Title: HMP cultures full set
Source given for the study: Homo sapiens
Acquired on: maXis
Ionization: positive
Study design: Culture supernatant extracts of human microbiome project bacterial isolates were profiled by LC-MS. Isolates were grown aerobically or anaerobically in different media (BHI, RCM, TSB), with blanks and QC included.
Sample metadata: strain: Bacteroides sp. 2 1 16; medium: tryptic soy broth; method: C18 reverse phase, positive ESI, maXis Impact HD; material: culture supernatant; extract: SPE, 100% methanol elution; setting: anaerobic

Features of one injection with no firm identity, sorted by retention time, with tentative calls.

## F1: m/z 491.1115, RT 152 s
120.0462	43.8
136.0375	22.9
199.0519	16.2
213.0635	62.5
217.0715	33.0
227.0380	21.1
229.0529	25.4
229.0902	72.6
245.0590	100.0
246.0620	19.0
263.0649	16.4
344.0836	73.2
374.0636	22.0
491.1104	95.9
Tentative formulas, best first: C22H23N2O9S+ (97% of fragment height). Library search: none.

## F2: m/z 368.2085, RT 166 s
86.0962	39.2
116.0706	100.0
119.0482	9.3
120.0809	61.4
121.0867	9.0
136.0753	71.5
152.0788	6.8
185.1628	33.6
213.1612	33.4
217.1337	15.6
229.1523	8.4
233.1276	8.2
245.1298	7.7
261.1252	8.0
By mass alone: 120.0809 C8H10N+, 116.0706 C5H10NO2+, 86.0962 C5H12N+. Commonly read as 120.0809 (phenylalanine immonium), 86.0962 (leucine or isoleucine immonium), though other structures fit. Formula: undetermined. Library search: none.

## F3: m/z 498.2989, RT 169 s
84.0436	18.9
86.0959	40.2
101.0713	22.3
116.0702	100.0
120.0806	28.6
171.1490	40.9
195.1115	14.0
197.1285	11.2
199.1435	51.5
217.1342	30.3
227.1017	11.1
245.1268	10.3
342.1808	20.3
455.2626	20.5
By mass alone: 120.0806 C8H10N+, 116.0702 C5H10NO2+, 101.0713 C4H9N2O+, 86.0959 C5H12N+. Commonly read as 120.0806 (phenylalanine immonium), though other structures fit. Formula: undetermined. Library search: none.

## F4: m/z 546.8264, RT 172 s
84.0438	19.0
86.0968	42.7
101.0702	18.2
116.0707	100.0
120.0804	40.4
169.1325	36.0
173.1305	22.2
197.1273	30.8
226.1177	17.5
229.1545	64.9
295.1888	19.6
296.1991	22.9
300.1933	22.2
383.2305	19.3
By mass alone: 120.0804 C8H10N+, 116.0707 C5H10NO2+, 101.0702 C4H9N2O+, 86.0968 C5H12N+, 84.0438 C4H6NO+. Commonly read as 120.0804 (phenylalanine immonium), 86.0968 (leucine or isoleucine immonium), 84.0438 (glutamate or glutamine fragment), though other structures fit. Formula: undetermined. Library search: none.

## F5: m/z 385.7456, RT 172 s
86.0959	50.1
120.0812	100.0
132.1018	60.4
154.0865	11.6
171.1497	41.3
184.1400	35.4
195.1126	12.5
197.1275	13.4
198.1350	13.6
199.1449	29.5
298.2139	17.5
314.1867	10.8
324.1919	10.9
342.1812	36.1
By mass alone: 171.1497 C9H19N2O+, 154.0865 C8H12NO2+, 120.0812 C8H10N+, 86.0959 C5H12N+. Commonly read as 120.0812 (phenylalanine immonium), 86.0959 (leucine or isoleucine immonium), though other structures fit. Formula: undetermined. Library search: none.

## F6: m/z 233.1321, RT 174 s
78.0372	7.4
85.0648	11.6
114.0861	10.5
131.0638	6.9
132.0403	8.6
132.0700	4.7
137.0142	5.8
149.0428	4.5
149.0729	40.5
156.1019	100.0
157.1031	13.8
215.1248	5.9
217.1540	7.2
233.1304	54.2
Likely formula C10H20N2O2S ([M+H]+, ion C10H21N2O2S+). Likely class: Carboxylic acids and derivatives. (p = 0.81).
Peak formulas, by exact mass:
- m/z 233.1304 precursor
- m/z 156.1019 C8H14NO2+
- m/z 149.0729 C5H13N2OS+
- m/z 131.0638 C5H11N2S+
- m/z 85.0648 C5H9O+
- m/z 78.0372 C2H8NS+
Chance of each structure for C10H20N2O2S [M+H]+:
- CC(C)CC(=O)NCCC(=O)NCCS (in silico) (13%)
- none of these (87%)

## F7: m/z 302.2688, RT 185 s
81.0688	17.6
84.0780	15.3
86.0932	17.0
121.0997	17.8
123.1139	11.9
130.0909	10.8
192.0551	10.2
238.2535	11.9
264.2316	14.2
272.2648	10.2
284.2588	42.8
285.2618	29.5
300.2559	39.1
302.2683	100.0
Tentative composition C17H36NO3+.

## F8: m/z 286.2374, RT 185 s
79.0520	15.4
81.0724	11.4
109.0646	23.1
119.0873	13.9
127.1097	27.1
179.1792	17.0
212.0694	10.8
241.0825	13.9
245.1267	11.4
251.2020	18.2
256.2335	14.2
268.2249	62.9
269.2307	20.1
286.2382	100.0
Tentative composition C16H32NO3+.

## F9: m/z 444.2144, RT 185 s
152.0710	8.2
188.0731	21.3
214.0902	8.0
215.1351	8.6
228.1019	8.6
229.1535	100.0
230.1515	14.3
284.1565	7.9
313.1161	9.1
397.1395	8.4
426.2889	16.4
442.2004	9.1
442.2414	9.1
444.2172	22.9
By mass alone: 152.0710 C8H10NO2+. Formula: undetermined. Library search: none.

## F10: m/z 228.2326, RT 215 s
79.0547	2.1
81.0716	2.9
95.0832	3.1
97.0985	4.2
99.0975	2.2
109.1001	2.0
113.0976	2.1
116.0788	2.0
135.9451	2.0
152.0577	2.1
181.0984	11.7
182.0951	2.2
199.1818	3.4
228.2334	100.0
Tentative composition C14H30NO+.

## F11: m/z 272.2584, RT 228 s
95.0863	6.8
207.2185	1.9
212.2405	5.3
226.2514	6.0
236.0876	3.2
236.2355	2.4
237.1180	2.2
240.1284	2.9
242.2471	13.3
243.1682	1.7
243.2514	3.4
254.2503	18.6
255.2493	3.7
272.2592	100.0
Likely formula C16H33NO2 ([M+H]+, ion C16H34NO2+).

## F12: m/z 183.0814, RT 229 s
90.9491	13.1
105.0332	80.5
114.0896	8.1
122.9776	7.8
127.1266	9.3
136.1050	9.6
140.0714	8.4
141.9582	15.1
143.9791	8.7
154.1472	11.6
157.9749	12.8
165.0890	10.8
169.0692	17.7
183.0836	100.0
Neutral losses: C6H6 to 105.0332. Formula: undetermined. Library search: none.

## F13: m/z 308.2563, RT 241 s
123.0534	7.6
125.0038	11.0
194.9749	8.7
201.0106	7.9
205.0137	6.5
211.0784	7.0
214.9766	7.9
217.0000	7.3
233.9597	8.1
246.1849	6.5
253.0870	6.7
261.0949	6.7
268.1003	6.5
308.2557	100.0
The ion is C17H35NNaO2+. This ion alone may not settle the call.

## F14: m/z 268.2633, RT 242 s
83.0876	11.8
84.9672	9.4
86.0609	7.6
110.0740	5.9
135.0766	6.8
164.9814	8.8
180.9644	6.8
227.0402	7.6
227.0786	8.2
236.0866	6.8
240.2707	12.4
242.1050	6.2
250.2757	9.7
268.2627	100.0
The ion is C17H34NO+. This scan alone may not settle the call.

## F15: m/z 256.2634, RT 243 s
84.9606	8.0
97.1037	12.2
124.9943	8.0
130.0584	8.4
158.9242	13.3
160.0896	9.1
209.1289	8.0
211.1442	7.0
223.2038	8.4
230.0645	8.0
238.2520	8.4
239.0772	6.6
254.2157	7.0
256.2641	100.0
Tentative composition C16H34NO+. This scan alone may not settle the call.
